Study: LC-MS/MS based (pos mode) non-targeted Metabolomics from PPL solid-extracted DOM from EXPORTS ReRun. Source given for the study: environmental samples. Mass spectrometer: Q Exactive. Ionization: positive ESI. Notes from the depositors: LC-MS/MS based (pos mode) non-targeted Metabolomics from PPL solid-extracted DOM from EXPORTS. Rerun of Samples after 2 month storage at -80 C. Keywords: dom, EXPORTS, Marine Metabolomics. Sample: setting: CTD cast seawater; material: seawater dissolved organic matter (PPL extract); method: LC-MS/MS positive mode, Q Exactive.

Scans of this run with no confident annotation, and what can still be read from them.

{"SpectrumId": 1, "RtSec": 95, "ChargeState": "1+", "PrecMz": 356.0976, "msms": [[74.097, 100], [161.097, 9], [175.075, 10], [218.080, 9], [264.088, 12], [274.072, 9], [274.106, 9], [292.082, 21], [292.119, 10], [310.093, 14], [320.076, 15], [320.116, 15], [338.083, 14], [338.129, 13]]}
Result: Ion formula probably C15H18NO9+. This scan alone may not settle the call. Estimated probability 0.82.
Peak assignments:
  m/z 74.097 C4H12N+
  m/z 161.097 C11H13O+ (loss of C4H5NO8)
  m/z 175.075 C11H11O2+ (loss of C4H7NO7)
  m/z 264.088 C13H14NO5+ (loss of C2H4O4)
  m/z 274.072 C14H12NO5+ (loss of CH6O4)
  m/z 292.082 C14H14NO6+ (loss of CH2O2 + H2O)
  m/z 310.093 C14H16NO7+ (loss of CH2O2)

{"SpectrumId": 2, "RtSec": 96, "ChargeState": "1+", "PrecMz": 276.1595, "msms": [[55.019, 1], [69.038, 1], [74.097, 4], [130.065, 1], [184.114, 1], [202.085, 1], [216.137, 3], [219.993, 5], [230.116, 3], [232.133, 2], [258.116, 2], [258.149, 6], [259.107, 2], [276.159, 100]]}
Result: Likely formula C16H21NO3 ([M+H]+, ion C16H22NO3+).

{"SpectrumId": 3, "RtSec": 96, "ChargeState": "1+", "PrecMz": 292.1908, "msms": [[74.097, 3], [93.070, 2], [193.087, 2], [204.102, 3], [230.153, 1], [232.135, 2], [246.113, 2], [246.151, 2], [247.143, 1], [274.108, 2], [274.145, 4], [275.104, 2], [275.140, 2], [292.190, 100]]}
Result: Likely formula C17H25NO3 ([M+H]+, ion C17H26NO3+).

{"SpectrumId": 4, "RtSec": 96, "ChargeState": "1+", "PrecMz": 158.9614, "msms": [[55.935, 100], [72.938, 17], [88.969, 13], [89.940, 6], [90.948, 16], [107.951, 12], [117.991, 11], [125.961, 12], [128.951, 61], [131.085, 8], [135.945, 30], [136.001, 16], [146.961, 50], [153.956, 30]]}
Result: Likely inorganic or metal-containing ion. Estimated probability 0.80.

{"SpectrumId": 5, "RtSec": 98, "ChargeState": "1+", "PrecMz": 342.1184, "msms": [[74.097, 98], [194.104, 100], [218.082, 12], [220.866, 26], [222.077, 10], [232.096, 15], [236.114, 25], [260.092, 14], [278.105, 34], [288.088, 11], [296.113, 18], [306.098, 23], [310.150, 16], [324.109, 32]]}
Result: Likely formula C15H19NO8 ([M+H]+, ion C15H20NO8+). Estimated probability 0.85.
Peak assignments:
  m/z 74.097 C4H12N+
  m/z 194.104 C7H16NO5+ (loss of C8H4O3)
  m/z 218.082 C12H12NO3+ (loss of C3H8O5)
  m/z 222.077 C11H12NO4+ (loss of C4H8O4)
  m/z 260.092 C14H14NO4+ (loss of CH6O4)
  m/z 288.088 C15H14NO5+ (loss of 3 H2O)
  m/z 296.113 C14H18NO6+ (loss of CH2O2)
  m/z 306.098 C15H16NO6+ (loss of 2 H2O)
  m/z 324.109 C15H18NO7+ (loss of H2O)

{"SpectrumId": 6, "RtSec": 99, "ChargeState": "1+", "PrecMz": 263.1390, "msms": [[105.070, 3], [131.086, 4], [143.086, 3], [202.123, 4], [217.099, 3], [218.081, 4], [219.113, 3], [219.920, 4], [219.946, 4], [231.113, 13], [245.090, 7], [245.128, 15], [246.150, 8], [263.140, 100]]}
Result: Ion formula C14H19N2O3+; adduct and structure open. Estimated probability 0.98.
Peak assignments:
  m/z 105.070 C8H9+ (loss of C6H10N2O3)
  m/z 131.086 C10H11+ (loss of C4H8N2O3)
  m/z 143.086 C11H11+ (loss of C3H8N2O3)
  m/z 202.123 C13H16NO+ (loss of CH3NO2)
  m/z 218.081 C12H12NO3+ (loss of C2H7N)
  m/z 219.113 C12H15N2O2+ (loss of C2H4O)
  m/z 231.113 C13H15N2O2+ (loss of CH4O)
  m/z 263.140 C14H19N2O3+ (precursor)

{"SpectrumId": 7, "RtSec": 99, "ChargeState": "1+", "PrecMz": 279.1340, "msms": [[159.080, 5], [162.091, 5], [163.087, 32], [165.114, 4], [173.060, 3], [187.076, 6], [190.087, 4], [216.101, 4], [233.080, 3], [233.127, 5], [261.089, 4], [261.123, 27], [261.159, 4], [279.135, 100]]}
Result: Ion formula probably C14H19N2O4+. Estimated probability 0.76.
Peak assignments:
  m/z 159.080 C11H11O+ (loss of C3H8N2O3)
  m/z 162.091 C10H12NO+ (loss of C4H7NO3)
  m/z 163.087 C9H11N2O+ (loss of C5H8O3)
  m/z 173.060 C11H9O2+ (loss of C3H10N2O2)
  m/z 187.076 C12H11O2+ (loss of C2H8N2O2)
  m/z 190.087 C11H12NO2+ (loss of C3H7NO2)
  m/z 279.135 C14H19N2O4+ (precursor)

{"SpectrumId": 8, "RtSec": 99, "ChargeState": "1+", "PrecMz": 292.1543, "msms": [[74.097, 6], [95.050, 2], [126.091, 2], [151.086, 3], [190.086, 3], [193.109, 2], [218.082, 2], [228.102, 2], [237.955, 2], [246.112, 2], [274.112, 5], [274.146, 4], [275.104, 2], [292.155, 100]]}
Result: Likely formula C16H21NO4 ([M+H]+, ion C16H22NO4+).

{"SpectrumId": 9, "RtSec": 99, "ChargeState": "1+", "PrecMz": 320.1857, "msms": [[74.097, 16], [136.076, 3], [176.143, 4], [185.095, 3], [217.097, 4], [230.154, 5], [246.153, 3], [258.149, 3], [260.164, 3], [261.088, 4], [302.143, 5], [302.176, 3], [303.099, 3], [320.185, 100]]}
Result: Likely formula C18H25NO4 ([M+H]+, ion C18H26NO4+). Estimated probability 0.72.
Peak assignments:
  m/z 74.097 C4H12N+
  m/z 136.076 C8H10NO+ (loss of C10H16O3)
  m/z 176.143 C12H18N+ (loss of C6H8O4)
  m/z 230.154 C15H20NO+ (loss of C3H6O3)
  m/z 258.149 C16H20NO2+ (loss of C2H6O2)
  m/z 260.164 C16H22NO2+ (loss of C2H4O2)
  m/z 302.176 C18H24NO3+ (loss of H2O)
  m/z 320.185 C18H26NO4+ (precursor)

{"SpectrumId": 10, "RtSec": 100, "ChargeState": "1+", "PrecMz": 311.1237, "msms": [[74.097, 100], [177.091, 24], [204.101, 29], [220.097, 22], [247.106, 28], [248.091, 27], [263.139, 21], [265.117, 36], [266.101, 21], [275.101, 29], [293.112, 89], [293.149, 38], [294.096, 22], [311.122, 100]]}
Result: Fragments with one fitting formula: 74.097 C4H12N+. No formula scored well. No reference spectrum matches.

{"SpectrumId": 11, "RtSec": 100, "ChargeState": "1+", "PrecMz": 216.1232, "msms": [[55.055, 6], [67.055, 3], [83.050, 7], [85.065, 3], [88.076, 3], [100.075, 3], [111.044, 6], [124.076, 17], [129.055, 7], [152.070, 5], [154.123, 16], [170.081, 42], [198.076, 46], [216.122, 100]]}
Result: Mass differences fit C2H6O to 170.081. Fragments with one fitting formula: 170.081 C8H12NO3+, 154.123 C9H16NO+, 129.055 C6H9O3+, 124.076 C7H10NO+, 111.044 C6H7O2+, 88.076 C4H10NO+, 85.065 C5H9O+, 83.050 C5H7O+, 67.055 C5H7+. No formula scored well. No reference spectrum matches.

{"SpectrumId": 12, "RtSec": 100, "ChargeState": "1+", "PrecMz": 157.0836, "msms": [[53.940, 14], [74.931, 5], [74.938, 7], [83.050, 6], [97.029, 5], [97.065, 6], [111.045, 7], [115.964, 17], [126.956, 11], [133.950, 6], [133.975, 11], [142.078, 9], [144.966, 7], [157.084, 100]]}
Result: Fragments with one fitting formula: 111.045 C6H7O2+, 97.029 C5H5O2+, 83.050 C5H7O+. No formula scored well. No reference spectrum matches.

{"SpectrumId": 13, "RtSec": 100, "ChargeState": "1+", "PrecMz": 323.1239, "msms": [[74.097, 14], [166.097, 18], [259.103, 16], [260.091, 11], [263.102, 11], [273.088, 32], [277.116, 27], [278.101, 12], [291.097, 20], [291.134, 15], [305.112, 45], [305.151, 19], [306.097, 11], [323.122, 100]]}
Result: Fragments with one fitting formula: 74.097 C4H12N+. No formula scored well. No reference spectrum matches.

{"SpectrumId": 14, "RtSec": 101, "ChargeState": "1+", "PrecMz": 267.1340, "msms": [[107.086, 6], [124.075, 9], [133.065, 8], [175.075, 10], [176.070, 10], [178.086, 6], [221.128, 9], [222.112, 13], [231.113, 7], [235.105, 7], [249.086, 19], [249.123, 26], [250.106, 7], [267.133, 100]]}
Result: Ion formula probably C13H19N2O4+. Estimated probability 0.84.
Possible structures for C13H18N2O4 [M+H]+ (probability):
  COc1cc(OC)nc(C2CCCCC2C(=O)O)n1, p=0.15
  not listed, p=0.85
Peak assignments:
  m/z 107.086 C8H11+ (loss of C5H8N2O4)
  m/z 124.075 C7H10NO+ (loss of C6H9NO3)
  m/z 133.065 C9H9O+ (loss of C4H10N2O3)
  m/z 175.075 C11H11O2+ (loss of C2H8N2O2)
  m/z 178.086 C10H12NO2+ (loss of C3H7NO2)
  m/z 221.128 C12H17N2O2+ (loss of CH2O2)
  m/z 231.113 C13H15N2O2+ (loss of 2 H2O)
  m/z 249.123 C13H17N2O3+ (loss of H2O)
  m/z 267.133 C13H19N2O4+ (precursor)

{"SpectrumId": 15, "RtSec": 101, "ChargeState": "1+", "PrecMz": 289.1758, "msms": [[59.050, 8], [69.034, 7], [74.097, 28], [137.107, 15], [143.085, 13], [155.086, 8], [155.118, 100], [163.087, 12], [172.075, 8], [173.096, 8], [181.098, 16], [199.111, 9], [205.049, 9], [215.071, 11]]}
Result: Fragments with one fitting formula: 155.118 C8H15N2O+, 69.034 C4H5O+. Ranked ion formulas (unconfirmed): C13H25N2O5+, score 0.17. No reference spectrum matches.

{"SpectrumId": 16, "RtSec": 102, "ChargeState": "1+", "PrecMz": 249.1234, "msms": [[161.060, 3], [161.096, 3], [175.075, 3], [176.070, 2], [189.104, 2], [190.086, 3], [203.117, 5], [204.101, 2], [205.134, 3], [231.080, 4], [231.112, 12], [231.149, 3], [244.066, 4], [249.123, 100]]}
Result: Ion formula C13H17N2O3+; adduct and structure open. This scan alone may not settle the call.

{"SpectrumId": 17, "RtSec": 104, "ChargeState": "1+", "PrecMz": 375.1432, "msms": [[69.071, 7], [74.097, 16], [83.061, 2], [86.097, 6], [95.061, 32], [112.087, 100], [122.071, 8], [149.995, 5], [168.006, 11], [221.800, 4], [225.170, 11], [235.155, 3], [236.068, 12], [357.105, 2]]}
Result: Fragments with one fitting formula: 122.071 C6H8N3+, 112.087 C5H10N3+, 95.061 C5H7N2+, 86.097 C5H12N+, 74.097 C4H12N+, 69.071 C5H9+. No formula scored well. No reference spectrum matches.

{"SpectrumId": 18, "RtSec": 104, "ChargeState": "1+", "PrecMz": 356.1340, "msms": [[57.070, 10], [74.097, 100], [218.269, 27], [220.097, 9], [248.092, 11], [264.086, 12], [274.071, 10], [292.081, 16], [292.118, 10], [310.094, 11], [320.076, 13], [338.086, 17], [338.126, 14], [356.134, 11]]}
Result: Ion formula probably C16H22NO8+. Estimated probability 0.86.
Peak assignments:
  m/z 57.070 C4H9+
  m/z 74.097 C4H12N+
  m/z 220.097 C12H14NO3+ (loss of C4H8O5)
  m/z 248.092 C13H14NO4+ (loss of C3H8O4)
  m/z 274.071 C14H12NO5+ (loss of C2H10O3)
  m/z 292.081 C14H14NO6+ (loss of C2H8O2)
  m/z 292.118 C15H18NO5+ (loss of CH2O2 + H2O)
  m/z 310.094 C14H16NO7+ (loss of C2H6O)
  m/z 356.134 C16H22NO8+ (precursor)

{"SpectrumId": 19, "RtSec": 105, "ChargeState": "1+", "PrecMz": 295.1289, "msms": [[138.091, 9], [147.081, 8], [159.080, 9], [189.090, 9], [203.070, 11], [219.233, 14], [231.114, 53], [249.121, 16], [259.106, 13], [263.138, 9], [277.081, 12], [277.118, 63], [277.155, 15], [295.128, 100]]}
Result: Mass differences fit CH2O2 + H2O to 231.114. No formula scored well. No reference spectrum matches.

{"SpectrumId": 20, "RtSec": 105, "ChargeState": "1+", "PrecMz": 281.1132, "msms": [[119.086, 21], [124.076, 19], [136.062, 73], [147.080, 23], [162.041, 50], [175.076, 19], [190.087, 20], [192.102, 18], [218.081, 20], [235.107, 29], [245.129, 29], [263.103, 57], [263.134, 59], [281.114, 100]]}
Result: Ion formula probably C13H17N2O5+. Estimated probability 0.59.
Peak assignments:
  m/z 119.086 C9H11+ (loss of C4H6N2O5)
  m/z 124.076 C7H10NO+ (loss of C6H7NO4)
  m/z 147.080 C10H11O+ (loss of C3H6N2O4)
  m/z 162.041 C5H8NO5+ (loss of C8H9N)
  m/z 175.076 C11H11O2+ (loss of C2H6N2O3)
  m/z 190.087 C11H12NO2+ (loss of C2H5NO3)
  m/z 192.102 C11H14NO2+ (loss of C2H3NO3)
  m/z 235.107 C12H15N2O3+ (loss of CH2O2)
  m/z 263.103 C13H15N2O4+ (loss of H2O)
  m/z 281.114 C13H17N2O5+ (precursor)

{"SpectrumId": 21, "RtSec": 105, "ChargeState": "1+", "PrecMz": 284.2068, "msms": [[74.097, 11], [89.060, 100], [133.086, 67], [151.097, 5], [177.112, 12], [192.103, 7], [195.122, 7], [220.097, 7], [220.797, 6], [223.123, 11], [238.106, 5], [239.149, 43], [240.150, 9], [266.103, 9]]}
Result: Likely formula C12H26O6 ([M+NH4]+, ion C12H30NO6+). Likely class: Organooxygen compounds. Estimated probability 0.88.
Possible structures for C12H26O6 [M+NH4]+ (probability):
  3,6,9,12,15-Pentaoxaheptadecan-1-ol, CCOCCOCCOCCOCCOCCO, p=0.41
  not listed, p=0.59
Peak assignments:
  m/z 89.060 C4H9O2+ (loss of C8H21NO4)
  m/z 133.086 C6H13O3+ (loss of C6H17NO3)
  m/z 151.097 C6H15O4+ (loss of C6H15NO2)
  m/z 239.149 C10H23O6+ (loss of C2H7N)

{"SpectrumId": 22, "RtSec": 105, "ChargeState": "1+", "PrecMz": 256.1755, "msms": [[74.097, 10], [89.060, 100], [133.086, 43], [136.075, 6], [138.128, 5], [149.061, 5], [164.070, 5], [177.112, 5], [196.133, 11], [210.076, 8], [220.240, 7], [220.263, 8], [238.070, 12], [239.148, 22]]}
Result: [M+NH4]+ of C10H22O6; best candidate, uncertain: pentaethylene glycol, OCCOCCOCCOCCOCCO. Likely class: Organooxygen compounds. Estimated probability 0.57.
Possible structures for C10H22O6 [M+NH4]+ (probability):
  pentaethylene glycol, OCCOCCOCCOCCOCCO, p=0.57
  not listed, p=0.43
Peak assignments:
  m/z 89.060 C4H9O2+ (loss of C6H17NO4)
  m/z 133.086 C6H13O3+ (loss of C4H13NO3)
  m/z 177.112 C8H17O4+ (loss of C2H9NO2)

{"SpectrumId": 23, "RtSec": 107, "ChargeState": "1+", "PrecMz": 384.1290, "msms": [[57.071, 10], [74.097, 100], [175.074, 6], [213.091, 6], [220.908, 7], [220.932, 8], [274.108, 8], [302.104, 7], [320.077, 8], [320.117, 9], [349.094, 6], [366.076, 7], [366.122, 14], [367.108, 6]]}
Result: Ion formula probably C17H22NO9+. This scan alone may not settle the call. Estimated probability 0.85.
Peak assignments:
  m/z 57.071 C4H9+
  m/z 74.097 C4H12N+
  m/z 213.091 C14H13O2+ (loss of C3H9NO7)
  m/z 274.108 C15H16NO4+ (loss of C2H6O5)
  m/z 320.077 C15H14NO7+ (loss of C2H8O2)
  m/z 349.094 C17H17O8+ (loss of H2O + NH3)

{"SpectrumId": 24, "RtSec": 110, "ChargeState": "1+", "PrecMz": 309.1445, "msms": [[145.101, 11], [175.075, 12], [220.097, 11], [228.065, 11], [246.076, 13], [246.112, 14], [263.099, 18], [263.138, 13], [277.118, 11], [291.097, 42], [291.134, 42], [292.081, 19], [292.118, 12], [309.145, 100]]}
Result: Ion formula C15H21N2O5+; adduct and structure open. This scan alone may not settle the call. Estimated probability 0.95.
Peak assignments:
  m/z 145.101 C11H13+ (loss of C4H8N2O5)
  m/z 175.075 C11H11O2+ (loss of C4H10N2O3)
  m/z 220.097 C12H14NO3+ (loss of C3H7NO2)
  m/z 228.065 C13H10NO3+ (loss of C2H11NO2)
  m/z 246.076 C13H12NO4+ (loss of C2H9NO)
  m/z 246.112 C14H16NO3+ (loss of CH5NO2)
  m/z 277.118 C14H17N2O4+ (loss of CH4O)
  m/z 291.134 C15H19N2O4+ (loss of H2O)
  m/z 292.118 C15H18NO5+ (loss of NH3)
  m/z 309.145 C15H21N2O5+ (precursor)

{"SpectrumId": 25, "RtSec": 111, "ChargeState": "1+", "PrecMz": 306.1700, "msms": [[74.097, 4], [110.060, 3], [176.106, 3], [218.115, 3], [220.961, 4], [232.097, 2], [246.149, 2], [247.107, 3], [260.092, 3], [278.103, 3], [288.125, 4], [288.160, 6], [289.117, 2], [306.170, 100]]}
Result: Likely formula C17H23NO4 ([M+H]+, ion C17H24NO4+).

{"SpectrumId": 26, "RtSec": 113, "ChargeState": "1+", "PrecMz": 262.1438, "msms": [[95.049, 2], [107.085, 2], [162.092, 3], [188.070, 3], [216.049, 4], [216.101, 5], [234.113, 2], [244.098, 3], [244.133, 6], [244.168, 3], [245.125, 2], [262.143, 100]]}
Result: Likely formula C15H19NO3 ([M+H]+, ion C15H20NO3+).

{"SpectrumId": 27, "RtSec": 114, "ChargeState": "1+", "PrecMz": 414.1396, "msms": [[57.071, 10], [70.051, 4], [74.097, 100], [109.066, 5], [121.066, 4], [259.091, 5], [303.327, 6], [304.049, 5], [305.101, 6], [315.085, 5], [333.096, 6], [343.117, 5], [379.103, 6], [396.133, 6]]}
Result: Fragments with one fitting formula: 74.097 C4H12N+. Ranked ion formulas (unconfirmed): C22H25ClN3OS+, score 0.16. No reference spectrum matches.

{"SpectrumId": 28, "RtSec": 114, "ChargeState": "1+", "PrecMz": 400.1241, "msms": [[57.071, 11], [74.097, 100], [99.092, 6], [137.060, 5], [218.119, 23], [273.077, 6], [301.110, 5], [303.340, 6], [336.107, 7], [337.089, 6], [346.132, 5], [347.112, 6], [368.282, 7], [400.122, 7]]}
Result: Fragments with one fitting formula: 99.092 C5H11N2+, 74.097 C4H12N+. No formula scored well. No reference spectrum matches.

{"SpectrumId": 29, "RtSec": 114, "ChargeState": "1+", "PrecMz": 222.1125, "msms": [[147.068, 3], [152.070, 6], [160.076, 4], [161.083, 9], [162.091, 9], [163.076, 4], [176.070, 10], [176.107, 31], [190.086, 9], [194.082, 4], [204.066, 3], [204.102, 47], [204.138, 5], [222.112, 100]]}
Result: Likely formula C12H15NO3 ([M+H]+, ion C12H16NO3+). Estimated probability 0.89.
Peak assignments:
  m/z 160.076 C10H10NO+ (loss of C2H6O2)
  m/z 161.083 C10H11NO+•
  m/z 162.091 C10H12NO+ (loss of C2H4O2)
  m/z 163.076 C10H11O2+ (loss of C2H5NO)
  m/z 176.070 C10H10NO2+ (loss of C2H6O)
  m/z 176.107 C11H14NO+ (loss of CH2O2)
  m/z 190.086 C11H12NO2+ (loss of CH4O)
  m/z 194.082 C10H12NO3+ (loss of C2H4)
  m/z 204.102 C12H14NO2+ (loss of H2O)
  m/z 222.112 C12H16NO3+ (precursor)
